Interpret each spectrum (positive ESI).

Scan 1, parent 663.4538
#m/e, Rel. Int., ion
439.2035, 141, C26H32O4P+
495.2661, 999, C30H40O4P+
551.3284, 636, C34H48O4P+
607.3912, 159, C38H56O4P+ loss of C4H8
Annotation: Likely Tris(2,4-di-tert-butylphenyl)phosphate, CC(C)(C)c1ccc(OP(=O)(Oc2ccc(C(C)(C)C)cc2C(C)(C)C)Oc2ccc(C(C)(C)C)cc2C(C)(C)C)c(C(C)(C)C)c1 (C42H63O4P, [M+H]+). Likely class: Organic phosphoric acids and derivatives. (p = 0.80). Observed at 4470 s.
Ranked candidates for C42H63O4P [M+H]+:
Tris(2,4-di-tert-butylphenyl)phosphate, CC(C)(C)c1ccc(OP(=O)(Oc2ccc(C(C)(C)C)cc2C(C)(C)C)Oc2ccc(C(C)(C)C)cc2C(C)(C)C)c(C(C)(C)C)c1 (80%)
tris(3,5-ditert-butylphenyl) phosphate, CC(C)(C)c1cc(OP(=O)(Oc2cc(C(C)(C)C)cc(C(C)(C)C)c2)Oc2cc(C(C)(C)C)cc(C(C)(C)C)c2)cc(C(C)(C)C)c1 (4%)
none of these (16%)

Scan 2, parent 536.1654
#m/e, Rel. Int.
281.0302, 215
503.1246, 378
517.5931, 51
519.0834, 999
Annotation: Reads as siloxane background ion. This scan alone may not settle the call. (p = 0.93). Observed at 4499 s.

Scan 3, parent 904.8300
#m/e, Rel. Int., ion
577.4940, 69, 
602.5994, 40, 
603.6027, 554, 
604.6156, 260, 
605.5874, 999, C40H77O3+
607.6167, 62, 
631.6741, 73, C44H87O+
887.8694, 202, 
Annotation: Ion C57H110NO6+, likely [M+NH4]+ of C57H106O6; structure open. Likely class: Glycerolipids. This scan alone may not settle the call. (p = 0.93). Observed at 4461 s.

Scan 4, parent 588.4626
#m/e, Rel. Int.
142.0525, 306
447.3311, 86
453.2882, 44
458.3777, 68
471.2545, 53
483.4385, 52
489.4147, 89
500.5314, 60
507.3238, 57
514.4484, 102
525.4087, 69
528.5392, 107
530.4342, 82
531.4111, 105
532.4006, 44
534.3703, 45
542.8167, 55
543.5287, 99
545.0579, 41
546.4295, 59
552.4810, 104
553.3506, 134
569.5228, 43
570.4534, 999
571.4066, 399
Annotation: Tentative composition C36H62NO5+. Observed at 4497 s.

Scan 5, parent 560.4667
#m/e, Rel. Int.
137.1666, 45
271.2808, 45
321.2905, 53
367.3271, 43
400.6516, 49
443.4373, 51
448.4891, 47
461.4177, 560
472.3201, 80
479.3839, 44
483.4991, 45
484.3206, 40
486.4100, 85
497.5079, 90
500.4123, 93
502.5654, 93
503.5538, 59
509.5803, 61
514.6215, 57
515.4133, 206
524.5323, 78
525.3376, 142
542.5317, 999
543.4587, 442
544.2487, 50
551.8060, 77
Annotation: Composition C35H62NO4+; not identified further. This scan alone may not settle the call. Observed at 4491 s.

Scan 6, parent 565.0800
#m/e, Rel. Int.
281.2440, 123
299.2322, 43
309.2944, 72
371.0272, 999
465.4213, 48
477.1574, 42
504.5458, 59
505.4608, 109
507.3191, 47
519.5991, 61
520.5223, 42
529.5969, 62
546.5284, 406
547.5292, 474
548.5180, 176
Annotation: Tentative composition C16H27N2O16P2+. This scan alone may not settle the call. Observed at 4438 s.

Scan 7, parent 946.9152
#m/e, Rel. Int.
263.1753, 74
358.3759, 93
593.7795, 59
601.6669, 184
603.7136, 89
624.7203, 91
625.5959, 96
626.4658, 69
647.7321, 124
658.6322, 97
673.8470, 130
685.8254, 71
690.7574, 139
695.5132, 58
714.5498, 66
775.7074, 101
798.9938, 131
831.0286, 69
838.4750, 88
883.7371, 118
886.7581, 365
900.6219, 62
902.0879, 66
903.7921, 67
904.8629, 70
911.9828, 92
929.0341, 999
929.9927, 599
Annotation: Tentative composition C61H120NO5+. This scan alone may not settle the call. Observed at 4444 s.

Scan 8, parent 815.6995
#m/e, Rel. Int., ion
184.0017, 999, C3H7NO6P+
797.0380, 48, 
797.7804, 280, 
Annotation: Tentatively the lipid SM 42:1;O2 (C47H95N2O6P, [M+H]+). (p = 0.61). Observed at 4450 s.

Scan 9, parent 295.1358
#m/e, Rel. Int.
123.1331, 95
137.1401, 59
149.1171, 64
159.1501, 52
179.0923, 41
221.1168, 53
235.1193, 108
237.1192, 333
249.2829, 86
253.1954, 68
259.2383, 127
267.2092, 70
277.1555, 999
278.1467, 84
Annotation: Fragments with one fitting formula: 149.1171 C7H17O3+. Observed at 4479 s.

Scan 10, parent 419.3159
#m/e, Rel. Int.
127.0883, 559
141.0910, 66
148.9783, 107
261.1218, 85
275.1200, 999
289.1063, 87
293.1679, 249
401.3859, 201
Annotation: Composition C26H43O4+; not identified further. This scan alone may not settle the call. Much of the strong signal is not assigned to this ion. Observed at 4493 s.

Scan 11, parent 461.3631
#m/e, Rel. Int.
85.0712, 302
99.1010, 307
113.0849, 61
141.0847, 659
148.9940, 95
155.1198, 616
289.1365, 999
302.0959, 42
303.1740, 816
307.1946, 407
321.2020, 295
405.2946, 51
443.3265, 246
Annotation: Tentative composition C29H49O4+. This scan alone may not settle the call. Much of the strong signal is not assigned to this ion. Observed at 4464 s.

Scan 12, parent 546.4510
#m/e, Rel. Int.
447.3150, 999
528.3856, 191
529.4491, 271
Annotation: Tentative composition C34H60NO4+. This scan alone may not settle the call. Much of the strong signal is not assigned to this ion. Observed at 4457 s.

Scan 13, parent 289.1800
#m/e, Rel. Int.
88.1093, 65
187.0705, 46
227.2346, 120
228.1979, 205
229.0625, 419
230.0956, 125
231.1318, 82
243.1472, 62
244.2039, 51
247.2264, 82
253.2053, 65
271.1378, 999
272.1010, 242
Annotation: Tentative composition C18H25O3+. This scan alone may not settle the call. Much of the strong signal is not assigned to this ion. Observed at 4500 s.

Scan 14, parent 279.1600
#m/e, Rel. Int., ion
95.0856, 171, C7H11+
107.0857, 122, C8H11+
109.1014, 232, C8H13+
116.9677, 120, 
119.0855, 79, C9H11+
121.1013, 296, C9H13+
123.0806, 267, C8H11O+
123.1172, 192, C9H15+
125.0963, 84, C8H13O+
133.1016, 83, C10H13+
135.1167, 196, C10H15+
137.0963, 287, C9H13O+
139.0751, 75, C8H11O2+
139.1127, 103, C9H15O+
147.1171, 85, C11H15+
149.0234, 999, C8H5O3+
149.1332, 108, C11H17+
151.1120, 165, C10H15O+
159.1180, 90, C12H15+
163.1126, 88, C11H15O+
179.1076, 74, C11H15O2+
193.1580, 96, C13H21O+ loss of C3H2O3
219.1724, 91, 
237.0470, 75, 
237.0857, 73, 
243.2100, 123, 
261.1682, 101, 
261.2199, 233, 
Annotation: Ion C16H23O4+, likely [M+H]+ of C16H22O4; structure open. Likely class: Benzene and substituted derivatives. (p = 0.84). Observed at 4451 s.
Ranked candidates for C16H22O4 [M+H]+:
Dibutyl phthalate, CCCCOC(=O)c1ccccc1C(=O)OCCCC (12%)
none of these (88%)

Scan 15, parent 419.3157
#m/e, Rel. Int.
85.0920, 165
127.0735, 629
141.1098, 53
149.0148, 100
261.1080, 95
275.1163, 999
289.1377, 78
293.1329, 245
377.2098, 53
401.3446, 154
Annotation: Composition C26H43O4+; not identified further. This scan alone may not settle the call. Much of the strong signal is not assigned to this ion. Observed at 4433 s.

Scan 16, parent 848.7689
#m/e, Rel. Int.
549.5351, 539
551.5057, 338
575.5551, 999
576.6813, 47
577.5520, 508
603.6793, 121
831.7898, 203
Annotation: Composition C53H102NO6+; not identified further. This scan alone may not settle the call. Observed at 4496 s.

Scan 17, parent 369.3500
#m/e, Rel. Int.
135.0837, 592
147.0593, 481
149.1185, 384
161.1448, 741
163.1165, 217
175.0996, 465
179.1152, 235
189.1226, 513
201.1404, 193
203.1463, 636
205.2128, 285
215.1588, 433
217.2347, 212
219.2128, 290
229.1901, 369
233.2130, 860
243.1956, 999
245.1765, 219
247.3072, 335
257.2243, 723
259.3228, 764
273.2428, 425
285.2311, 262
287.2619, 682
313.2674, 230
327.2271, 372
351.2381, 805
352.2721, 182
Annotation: Composition C27H45+; not identified further. This scan alone may not settle the call. Much of the strong signal is not assigned to this ion. Observed at 4437 s.

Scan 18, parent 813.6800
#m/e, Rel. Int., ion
184.0289, 999, C8H9O3P+•
628.5936, 96, 
795.7471, 439, 
796.7656, 88, 
Annotation: Tentatively the lipid SM 42:2;O2 (C47H93N2O6P, [M+H]+). This scan alone may not settle the call. (p = 0.62). Observed at 4503 s.

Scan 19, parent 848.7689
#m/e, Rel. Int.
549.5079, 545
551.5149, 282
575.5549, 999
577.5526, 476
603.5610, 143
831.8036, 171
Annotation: Composition C53H102NO6+; not identified further. This scan alone may not settle the call. Observed at 4434 s.

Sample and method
Organism: Mus musculus
Acquired on: LTQ Orbitrap Velos
Study design: Mouse lungs were collected after infection with wild-type H7N9 influenza virus, mutant H7N9 viruses or mock inoculum. Lipidomics was measured at 1, 2, 4 and 7 days post infection to follow the host lipid response over time.
Material: lung
Method: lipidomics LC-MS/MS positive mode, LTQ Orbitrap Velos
Time: 4 days
Data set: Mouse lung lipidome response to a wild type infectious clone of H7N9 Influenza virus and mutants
Keywords: omics, lipidomics, H7N9
Repository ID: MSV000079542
